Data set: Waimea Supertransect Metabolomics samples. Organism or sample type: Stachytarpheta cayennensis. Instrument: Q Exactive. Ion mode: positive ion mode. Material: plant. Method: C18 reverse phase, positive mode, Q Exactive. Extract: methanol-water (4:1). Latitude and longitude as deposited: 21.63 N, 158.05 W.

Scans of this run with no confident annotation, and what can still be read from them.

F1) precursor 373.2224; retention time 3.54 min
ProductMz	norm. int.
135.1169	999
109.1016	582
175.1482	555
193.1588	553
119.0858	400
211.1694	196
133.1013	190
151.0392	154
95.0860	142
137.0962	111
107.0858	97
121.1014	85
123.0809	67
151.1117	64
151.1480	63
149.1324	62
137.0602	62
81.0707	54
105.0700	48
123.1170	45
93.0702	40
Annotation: Likely formula C19H32O7 ([M+H]+, ion C19H33O7+).
Chance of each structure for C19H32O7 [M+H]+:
  0.12 CC1=CC(=O)CC(C)(C)C1CCC(C)OC1OC(CO)C(O)C(O)C1O
  0.88 something else
Peak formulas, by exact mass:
  m/z 211.1694 C13H23O2+
  m/z 193.1588 C13H21O+
  m/z 175.1482 C13H19+
  m/z 151.1480 C11H19+
  m/z 151.1117 C10H15O+
  m/z 151.0392 C8H7O3+
  m/z 149.1324 C11H17+
  m/z 137.0962 C9H13O+
  m/z 137.0602 C8H9O2+
  m/z 135.1169 C10H15+
  m/z 133.1013 C10H13+
  m/z 123.1170 C9H15+
  m/z 123.0809 C8H11O+
  m/z 121.1014 C9H13+
  m/z 119.0858 C9H11+
  m/z 109.1016 C8H13+
  m/z 107.0858 C8H11+
  m/z 105.0700 C8H9+
  m/z 95.0860 C7H11+
  m/z 93.0702 C7H9+
  m/z 81.0707 C6H9+

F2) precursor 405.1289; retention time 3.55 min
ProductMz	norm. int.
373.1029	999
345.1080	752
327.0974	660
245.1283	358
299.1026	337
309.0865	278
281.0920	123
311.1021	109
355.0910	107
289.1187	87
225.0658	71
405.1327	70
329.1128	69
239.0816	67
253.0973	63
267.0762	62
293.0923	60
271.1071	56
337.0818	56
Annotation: Likely formula C19H20N2O8 ([M+H]+, ion C19H21N2O8+).
Peak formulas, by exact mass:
  m/z 405.1327 C19H21N2O8+ (precursor)
  m/z 373.1029 C18H17N2O7+
  m/z 345.1080 C17H17N2O6+
  m/z 337.0818 C18H13N2O5+
  m/z 329.1128 C17H17N2O5+
  m/z 327.0974 C17H15N2O5+
  m/z 311.1021 C17H15N2O4+
  m/z 309.0865 C17H13N2O4+
  m/z 299.1026 C16H15N2O4+
  m/z 293.0923 C17H13N2O3+
  m/z 289.1187 C15H17N2O4+
  m/z 281.0920 C16H13N2O3+
  m/z 271.1071 C15H15N2O3+
  m/z 267.0762 C15H11N2O3+
  m/z 253.0973 C15H13N2O2+
  m/z 245.1283 C14H17N2O2+
  m/z 239.0816 C14H11N2O2+
  m/z 225.0658 C13H9N2O2+

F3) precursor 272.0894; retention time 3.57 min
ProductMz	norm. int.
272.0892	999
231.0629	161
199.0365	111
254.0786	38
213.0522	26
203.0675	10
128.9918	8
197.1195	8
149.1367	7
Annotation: Best ion formula, uncertain: C13H15NNaO4+. This ion alone may not settle the call.
Peak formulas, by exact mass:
  m/z 272.0892 C13H15NNaO4+ (precursor)
  m/z 254.0786 C13H13NNaO3+
  m/z 231.0629 C11H12NaO4+
  m/z 213.0522 C11H10NaO3+
  m/z 203.0675 C10H12NaO3+
  m/z 199.0365 C10H8NaO3+

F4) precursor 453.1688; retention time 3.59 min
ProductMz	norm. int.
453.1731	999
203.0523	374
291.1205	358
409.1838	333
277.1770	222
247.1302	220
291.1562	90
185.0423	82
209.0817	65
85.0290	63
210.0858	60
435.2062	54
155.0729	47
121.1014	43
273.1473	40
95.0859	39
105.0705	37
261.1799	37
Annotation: Low-mass fragments fit 121.1014 C9H13+, 105.0705 C8H9+, 95.0859 C7H11+, 85.0290 C4H5O2+.

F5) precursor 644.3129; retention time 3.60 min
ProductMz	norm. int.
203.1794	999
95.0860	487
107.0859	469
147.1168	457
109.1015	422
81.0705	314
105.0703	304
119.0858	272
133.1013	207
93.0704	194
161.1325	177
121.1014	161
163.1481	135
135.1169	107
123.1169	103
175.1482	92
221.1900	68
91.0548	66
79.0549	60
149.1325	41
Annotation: Best ion formula, uncertain: C27H50NO16+. This ion alone may not settle the call.
Peak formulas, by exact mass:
  m/z 221.1900 C15H25O+
  m/z 203.1794 C15H23+
  m/z 175.1482 C13H19+
  m/z 163.1481 C12H19+
  m/z 161.1325 C12H17+
  m/z 149.1325 C11H17+
  m/z 147.1168 C11H15+
  m/z 135.1169 C10H15+
  m/z 133.1013 C10H13+
  m/z 123.1169 C9H15+
  m/z 121.1014 C9H13+
  m/z 119.0858 C9H11+
  m/z 109.1015 C8H13+
  m/z 107.0859 C8H11+
  m/z 105.0703 C8H9+
  m/z 95.0860 C7H11+
  m/z 93.0704 C7H9+
  m/z 91.0548 C7H7+
  m/z 81.0705 C6H9+
  m/z 79.0549 C6H7+

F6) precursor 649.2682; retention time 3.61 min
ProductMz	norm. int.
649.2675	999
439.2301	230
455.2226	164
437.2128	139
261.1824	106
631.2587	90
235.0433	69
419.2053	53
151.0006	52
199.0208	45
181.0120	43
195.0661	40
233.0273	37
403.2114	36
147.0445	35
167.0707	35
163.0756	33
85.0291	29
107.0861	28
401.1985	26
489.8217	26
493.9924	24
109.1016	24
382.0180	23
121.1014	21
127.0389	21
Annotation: Best ion formula, uncertain: C27H46NaO16+.
Peak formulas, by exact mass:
  m/z 649.2675 C27H46NaO16+ (precursor)
  m/z 631.2587 C27H44NaO15+
  m/z 439.2301 C21H36NaO8+
  m/z 419.2053 C21H32NaO7+
  m/z 261.1824 C15H26NaO2+
  m/z 235.0433 C6H12NaO8+
  m/z 233.0273 C6H10NaO8+
  m/z 199.0208 C6H8NaO6+
  m/z 195.0661 C10H11O4+
  m/z 167.0707 C9H11O3+
  m/z 163.0756 C10H11O2+
  m/z 151.0006 C5H4NaO4+
  m/z 147.0445 C9H7O2+
  m/z 127.0389 C6H7O3+
  m/z 121.1014 C9H13+
  m/z 109.1016 C8H13+
  m/z 107.0861 C8H11+
  m/z 85.0291 C4H5O2+

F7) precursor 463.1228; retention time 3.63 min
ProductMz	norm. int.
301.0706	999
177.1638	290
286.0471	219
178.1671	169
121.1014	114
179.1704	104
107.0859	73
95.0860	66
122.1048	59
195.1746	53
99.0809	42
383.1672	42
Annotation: Reads as metal adduct ion.

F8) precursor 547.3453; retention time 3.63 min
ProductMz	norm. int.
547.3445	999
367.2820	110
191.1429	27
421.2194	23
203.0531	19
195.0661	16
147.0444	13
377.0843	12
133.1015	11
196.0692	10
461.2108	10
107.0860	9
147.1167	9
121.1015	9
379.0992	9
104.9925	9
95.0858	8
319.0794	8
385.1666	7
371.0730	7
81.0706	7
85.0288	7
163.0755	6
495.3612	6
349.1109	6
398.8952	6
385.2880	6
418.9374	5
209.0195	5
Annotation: Best ion formula, uncertain: C26H52NaO10+.
Peak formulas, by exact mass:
  m/z 547.3445 C26H52NaO10+ (precursor)
  m/z 367.2820 C20H40NaO4+
  m/z 349.1109 C12H22NaO10+
  m/z 203.0531 C6H12NaO6+
  m/z 195.0661 C10H11O4+
  m/z 191.1429 C13H19O+
  m/z 163.0755 C10H11O2+
  m/z 147.1167 C11H15+
  m/z 147.0444 C9H7O2+
  m/z 133.1015 C10H13+
  m/z 121.1015 C9H13+
  m/z 107.0860 C8H11+
  m/z 95.0858 C7H11+
  m/z 85.0288 C4H5O2+
  m/z 81.0706 C6H9+

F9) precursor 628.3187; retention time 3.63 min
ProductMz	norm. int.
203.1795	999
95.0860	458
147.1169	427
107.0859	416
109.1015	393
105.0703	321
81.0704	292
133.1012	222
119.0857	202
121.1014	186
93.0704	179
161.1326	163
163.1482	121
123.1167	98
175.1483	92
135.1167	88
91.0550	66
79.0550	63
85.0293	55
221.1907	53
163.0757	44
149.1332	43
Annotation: Best ion formula, uncertain: C27H50NO15+.
Peak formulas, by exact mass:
  m/z 221.1907 C15H25O+
  m/z 203.1795 C15H23+
  m/z 175.1483 C13H19+
  m/z 163.1482 C12H19+
  m/z 163.0757 C10H11O2+
  m/z 161.1326 C12H17+
  m/z 149.1332 C11H17+
  m/z 147.1169 C11H15+
  m/z 135.1167 C10H15+
  m/z 133.1012 C10H13+
  m/z 123.1167 C9H15+
  m/z 121.1014 C9H13+
  m/z 119.0857 C9H11+
  m/z 109.1015 C8H13+
  m/z 107.0859 C8H11+
  m/z 105.0703 C8H9+
  m/z 95.0860 C7H11+
  m/z 93.0704 C7H9+
  m/z 91.0550 C7H7+
  m/z 85.0293 C4H5O2+
  m/z 81.0704 C6H9+
  m/z 79.0550 C6H7+

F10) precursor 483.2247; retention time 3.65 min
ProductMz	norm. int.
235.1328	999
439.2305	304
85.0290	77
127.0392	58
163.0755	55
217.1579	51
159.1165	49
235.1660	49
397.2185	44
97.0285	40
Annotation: Low-mass fragments fit 127.0392 C6H7O3+, 85.0290 C4H5O2+.

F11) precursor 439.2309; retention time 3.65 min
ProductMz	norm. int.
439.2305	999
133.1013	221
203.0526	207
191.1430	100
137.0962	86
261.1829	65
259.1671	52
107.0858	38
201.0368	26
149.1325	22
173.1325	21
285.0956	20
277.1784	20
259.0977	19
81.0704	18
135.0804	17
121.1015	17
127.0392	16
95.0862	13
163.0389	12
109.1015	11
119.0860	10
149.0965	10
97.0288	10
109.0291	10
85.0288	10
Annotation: Likely formula C21H36O8 ([M+Na]+, ion C21H36NaO8+). A better scan would help confirm this.
Peak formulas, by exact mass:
  m/z 439.2305 C21H36NaO8+ (precursor)
  m/z 285.0956 C11H18NaO7+
  m/z 277.1784 C15H26NaO3+
  m/z 261.1829 C15H26NaO2+
  m/z 259.1671 C15H24NaO2+
  m/z 203.0526 C6H12NaO6+
  m/z 201.0368 C6H10NaO6+
  m/z 191.1430 C13H19O+
  m/z 173.1325 C13H17+
  m/z 163.0389 C9H7O3+
  m/z 149.1325 C11H17+
  m/z 149.0965 C10H13O+
  m/z 137.0962 C9H13O+
  m/z 135.0804 C9H11O+
  m/z 133.1013 C10H13+
  m/z 127.0392 C6H7O3+
  m/z 121.1015 C9H13+
  m/z 119.0860 C9H11+
  m/z 109.1015 C8H13+
  m/z 109.0291 C6H5O2+
  m/z 107.0858 C8H11+
  m/z 97.0288 C5H5O2+
  m/z 95.0862 C7H11+
  m/z 85.0288 C4H5O2+
  m/z 81.0704 C6H9+

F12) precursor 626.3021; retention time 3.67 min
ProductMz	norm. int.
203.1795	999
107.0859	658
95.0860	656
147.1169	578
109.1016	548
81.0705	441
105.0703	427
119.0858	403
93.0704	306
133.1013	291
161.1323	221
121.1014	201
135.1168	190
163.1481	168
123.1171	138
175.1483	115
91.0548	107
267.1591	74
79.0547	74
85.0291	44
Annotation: Likely formula C27H44O15 ([M+NH4]+, ion C27H48NO15+).
Peak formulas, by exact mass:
  m/z 267.1591 C15H23O4+
  m/z 203.1795 C15H23+
  m/z 175.1483 C13H19+
  m/z 163.1481 C12H19+
  m/z 161.1323 C12H17+
  m/z 147.1169 C11H15+
  m/z 135.1168 C10H15+
  m/z 133.1013 C10H13+
  m/z 123.1171 C9H15+
  m/z 121.1014 C9H13+
  m/z 119.0858 C9H11+
  m/z 109.1016 C8H13+
  m/z 107.0859 C8H11+
  m/z 105.0703 C8H9+
  m/z 95.0860 C7H11+
  m/z 93.0704 C7H9+
  m/z 91.0548 C7H7+
  m/z 85.0291 C4H5O2+
  m/z 81.0705 C6H9+
  m/z 79.0547 C6H7+

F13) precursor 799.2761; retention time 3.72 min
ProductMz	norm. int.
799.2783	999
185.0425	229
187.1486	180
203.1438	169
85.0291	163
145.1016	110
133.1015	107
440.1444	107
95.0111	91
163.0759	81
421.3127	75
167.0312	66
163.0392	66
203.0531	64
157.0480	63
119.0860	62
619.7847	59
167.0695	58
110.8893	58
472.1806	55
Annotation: Low-mass fragments fit 145.1016 C11H13+, 133.1015 C10H13+, 119.0860 C9H11+.

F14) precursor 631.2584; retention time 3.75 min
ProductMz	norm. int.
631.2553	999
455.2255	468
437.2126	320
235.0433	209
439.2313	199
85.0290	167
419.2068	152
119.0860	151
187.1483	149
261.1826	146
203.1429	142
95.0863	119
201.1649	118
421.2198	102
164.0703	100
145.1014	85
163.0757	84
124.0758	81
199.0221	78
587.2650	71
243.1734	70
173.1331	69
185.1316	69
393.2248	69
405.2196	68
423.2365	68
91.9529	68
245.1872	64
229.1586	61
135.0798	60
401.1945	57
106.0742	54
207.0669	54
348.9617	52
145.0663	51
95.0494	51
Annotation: Likely formula C27H44O15 ([M+Na]+, ion C27H44NaO15+). A better scan would help confirm this.
Peak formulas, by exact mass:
  m/z 631.2553 C27H44NaO15+ (precursor)
  m/z 455.2255 C21H36NaO9+
  m/z 439.2313 C21H36NaO8+
  m/z 423.2365 C21H36NaO7+
  m/z 421.2198 C21H34NaO7+
  m/z 401.1945 C21H30NaO6+
  m/z 393.2248 C20H34NaO6+
  m/z 261.1826 C15H26NaO2+
  m/z 245.1872 C15H26NaO+
  m/z 235.0433 C6H12NaO8+
  m/z 229.1586 C16H21O+
  m/z 203.1429 C14H19O+
  m/z 201.1649 C15H21+
  m/z 199.0221 C6H8NaO6+
  m/z 187.1483 C14H19+
  m/z 173.1331 C13H17+
  m/z 163.0757 C10H11O2+
  m/z 145.1014 C11H13+
  m/z 135.0798 C9H11O+
  m/z 119.0860 C9H11+
  m/z 95.0863 C7H11+
  m/z 95.0494 C6H7O+
  m/z 85.0290 C4H5O2+

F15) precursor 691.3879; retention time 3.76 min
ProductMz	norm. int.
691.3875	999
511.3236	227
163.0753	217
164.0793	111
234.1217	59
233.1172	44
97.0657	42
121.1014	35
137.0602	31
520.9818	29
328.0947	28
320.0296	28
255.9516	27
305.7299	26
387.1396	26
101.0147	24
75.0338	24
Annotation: Likely formula C32H60O14 ([M+Na]+, ion C32H60NaO14+). This ion alone may not settle the call.
Peak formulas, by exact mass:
  m/z 691.3875 C32H60NaO14+ (precursor)
  m/z 511.3236 C26H48NaO8+
  m/z 328.0947 C18H16O6+•
  m/z 233.1172 C14H17O3+
  m/z 163.0753 C10H11O2+
  m/z 137.0602 C8H9O2+
  m/z 121.1014 C9H13+
  m/z 97.0657 C6H9O+

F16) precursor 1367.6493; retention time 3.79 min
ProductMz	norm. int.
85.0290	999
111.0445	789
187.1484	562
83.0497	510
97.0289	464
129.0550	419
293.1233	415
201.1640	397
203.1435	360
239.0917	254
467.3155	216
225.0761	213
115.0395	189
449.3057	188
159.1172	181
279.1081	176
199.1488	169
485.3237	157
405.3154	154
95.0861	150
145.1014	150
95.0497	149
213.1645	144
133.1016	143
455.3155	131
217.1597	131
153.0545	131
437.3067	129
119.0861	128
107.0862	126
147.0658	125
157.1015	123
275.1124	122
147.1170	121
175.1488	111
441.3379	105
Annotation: Best ion formula, uncertain: C64H103O31+.
Peak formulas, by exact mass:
  m/z 467.3155 C30H43O4+
  m/z 455.3155 C29H43O4+
  m/z 449.3057 C30H41O3+
  m/z 441.3379 C29H45O3+
  m/z 437.3067 C29H41O3+
  m/z 405.3154 C29H41O+
  m/z 293.1233 C12H21O8+
  m/z 279.1081 C11H19O8+
  m/z 275.1124 C12H19O7+
  m/z 239.0917 C12H15O5+
  m/z 225.0761 C11H13O5+
  m/z 217.1597 C15H21O+
  m/z 213.1645 C16H21+
  m/z 203.1435 C14H19O+
  m/z 201.1640 C15H21+
  m/z 199.1488 C15H19+
  m/z 187.1484 C14H19+
  m/z 175.1488 C13H19+
  m/z 159.1172 C12H15+
  m/z 157.1015 C12H13+
  m/z 153.0545 C8H9O3+
  m/z 147.1170 C11H15+
  m/z 147.0658 C6H11O4+
  m/z 145.1014 C11H13+
  m/z 133.1016 C10H13+
  m/z 129.0550 C6H9O3+
  m/z 119.0861 C9H11+
  m/z 115.0395 C5H7O3+
  m/z 111.0445 C6H7O2+
  m/z 107.0862 C8H11+
  m/z 97.0289 C5H5O2+
  m/z 95.0861 C7H11+
  m/z 95.0497 C6H7O+
  m/z 85.0290 C4H5O2+
  m/z 83.0497 C5H7O+
